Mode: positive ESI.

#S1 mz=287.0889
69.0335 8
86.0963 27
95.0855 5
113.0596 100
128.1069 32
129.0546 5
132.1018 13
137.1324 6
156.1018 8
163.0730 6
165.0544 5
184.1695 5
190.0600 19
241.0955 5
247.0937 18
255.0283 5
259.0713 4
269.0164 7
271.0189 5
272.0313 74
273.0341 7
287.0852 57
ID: Low-mass fragments fit 156.1018 C8H14NO2+, 132.1018 C6H14NO2+, 128.1069 C7H14NO+, 113.0596 C6H9O2+, 86.0963 C5H12N+, 69.0335 C4H5O+. Possible markers: 86.0963 (leucine or isoleucine immonium). RT 221 s.

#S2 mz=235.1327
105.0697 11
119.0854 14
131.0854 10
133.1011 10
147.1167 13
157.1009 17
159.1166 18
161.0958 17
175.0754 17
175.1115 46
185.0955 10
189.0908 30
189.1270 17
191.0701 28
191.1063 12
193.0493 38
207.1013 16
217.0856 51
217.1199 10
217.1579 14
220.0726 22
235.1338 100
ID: Ion formula C14H19O3+; adduct and structure open. Possibly formed in the source. RT 222 s.
Annotated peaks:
  235.1338 C14H19O3+ precursor
  207.1013 C12H15O3+
  191.1063 C12H15O2+
  191.0701 C11H11O3+
  189.1270 C13H17O+
  189.0908 C12H13O2+
  185.0955 C13H13O+
  175.1115 C12H15O+
  175.0754 C11H11O2+
  161.0958 C11H13O+
  159.1166 C12H15+
  157.1009 C12H13+
  147.1167 C11H15+
  133.1011 C10H13+
  131.0854 C10H11+
  119.0854 C9H11+
  105.0697 C8H9+

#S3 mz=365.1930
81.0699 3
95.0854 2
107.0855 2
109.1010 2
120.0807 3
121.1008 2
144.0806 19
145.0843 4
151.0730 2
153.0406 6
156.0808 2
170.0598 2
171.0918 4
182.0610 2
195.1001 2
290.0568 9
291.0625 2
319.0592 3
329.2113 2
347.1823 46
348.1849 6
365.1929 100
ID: Likely formula C18H30O6 ([M+Na]+, ion C18H30NaO6+). This scan alone may not settle the call. RT 223 s.
Annotated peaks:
  365.1929 C18H30NaO6+ precursor
  347.1823 C18H28NaO5+
  151.0730 C7H12NaO2+
  95.0854 C7H11+
  81.0699 C6H9+

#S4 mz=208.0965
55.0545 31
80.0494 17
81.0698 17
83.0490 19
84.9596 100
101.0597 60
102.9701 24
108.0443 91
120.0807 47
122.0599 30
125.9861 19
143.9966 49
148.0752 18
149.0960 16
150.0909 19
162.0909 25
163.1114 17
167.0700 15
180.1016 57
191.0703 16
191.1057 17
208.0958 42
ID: Ion formula C11H14NO3+; adduct and structure open. RT 223 s.
Annotated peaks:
  208.0958 C11H14NO3+ precursor
  191.0703 C11H11O3+
  180.1016 C10H14NO2+
  167.0700 C9H11O3+
  162.0909 C10H12NO+
  150.0909 C9H12NO+
  149.0960 C10H13O+
  148.0752 C9H10NO+
  122.0599 C7H8NO+
  120.0807 C8H10N+
  108.0443 C6H6NO+
  101.0597 C5H9O2+
  83.0490 C5H7O+
  81.0698 C6H9+
  80.0494 C5H6N+
  55.0545 C4H7+
Possible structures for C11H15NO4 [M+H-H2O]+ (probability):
  13% 5-[2-formyl-5-(hydroxymethyl)pyrrol-1-yl]pentanoic acid, O=Cc1ccc(CO)n1CCCCC(=O)O (in silico)
  87% other

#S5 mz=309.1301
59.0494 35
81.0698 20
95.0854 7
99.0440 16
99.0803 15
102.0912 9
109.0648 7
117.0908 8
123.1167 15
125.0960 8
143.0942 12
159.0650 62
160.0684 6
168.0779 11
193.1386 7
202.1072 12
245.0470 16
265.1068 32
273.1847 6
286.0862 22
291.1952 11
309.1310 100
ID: Ion formula probably C14H22NaO6+. Another ion of the same compound would help confirm this. RT 223 s.
Annotated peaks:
  309.1310 C14H22NaO6+ precursor
  168.0779 C9H12O3+•
  159.0650 C7H11O4+
  125.0960 C8H13O+
  117.0908 C6H13O2+
  109.0648 C7H9O+
  99.0803 C6H11O+
  99.0440 C5H7O2+
  95.0854 C7H11+
  81.0698 C6H9+
  59.0494 C3H7O+

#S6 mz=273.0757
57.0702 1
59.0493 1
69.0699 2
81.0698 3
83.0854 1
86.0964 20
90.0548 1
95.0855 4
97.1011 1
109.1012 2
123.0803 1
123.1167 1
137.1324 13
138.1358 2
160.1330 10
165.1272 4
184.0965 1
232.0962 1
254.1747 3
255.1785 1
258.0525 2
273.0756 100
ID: Low-mass fragments fit 90.0548 C3H8NO2+, 86.0964 C5H12N+, 69.0699 C5H9+, 57.0702 C4H9+. Possible markers: 86.0964 (leucine or isoleucine immonium). RT 225 s.

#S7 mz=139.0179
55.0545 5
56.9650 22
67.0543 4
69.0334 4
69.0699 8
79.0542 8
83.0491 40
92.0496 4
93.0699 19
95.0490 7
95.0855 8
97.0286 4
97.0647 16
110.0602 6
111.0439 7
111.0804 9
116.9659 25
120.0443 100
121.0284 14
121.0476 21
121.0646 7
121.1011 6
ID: Low-mass fragments fit 55.0545 C4H7+. RT 225 s.

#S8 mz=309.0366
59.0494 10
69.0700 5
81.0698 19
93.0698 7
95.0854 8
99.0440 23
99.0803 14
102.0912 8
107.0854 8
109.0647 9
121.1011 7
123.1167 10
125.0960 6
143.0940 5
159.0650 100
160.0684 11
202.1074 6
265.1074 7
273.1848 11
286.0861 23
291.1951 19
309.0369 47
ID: Ion formula C15H10NaO6+; adduct and structure open. Another ion of the same compound would help confirm this. RT 226 s.

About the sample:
Species: Alternaria
Mass spectrometer: Q Exactive
Sample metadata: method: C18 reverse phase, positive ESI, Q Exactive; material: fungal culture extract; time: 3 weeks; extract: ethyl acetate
Dataset: Chemical and Genetic Fungal Diversity
